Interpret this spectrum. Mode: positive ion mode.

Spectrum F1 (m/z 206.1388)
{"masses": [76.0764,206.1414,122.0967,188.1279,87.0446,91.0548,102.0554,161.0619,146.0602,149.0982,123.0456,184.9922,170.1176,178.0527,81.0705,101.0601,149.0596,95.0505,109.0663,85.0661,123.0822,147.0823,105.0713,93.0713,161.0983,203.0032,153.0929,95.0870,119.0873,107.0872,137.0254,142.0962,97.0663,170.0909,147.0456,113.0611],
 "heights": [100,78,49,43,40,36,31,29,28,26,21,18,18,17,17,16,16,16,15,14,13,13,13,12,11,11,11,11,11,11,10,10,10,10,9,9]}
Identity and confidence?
Losses from the precursor: H2O to 188.1279, 2 H2O to 170.1176. Fragments with one fitting formula: 102.0554 C4H8NO2+, 87.0446 C4H7O2+, 76.0764 C3H10NO+. Tentative formulas, best first: C9H20NO4+ (53% of fragment height). tR 0.9 min.

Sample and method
Source given for the study: environmental samples
Acquired on: Q-Exactive
Preparation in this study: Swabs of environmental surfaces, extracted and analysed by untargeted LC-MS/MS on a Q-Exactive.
Setting: human habitat
Material: environmental swab
Data set: MS Human Habitat Group 2
Keywords: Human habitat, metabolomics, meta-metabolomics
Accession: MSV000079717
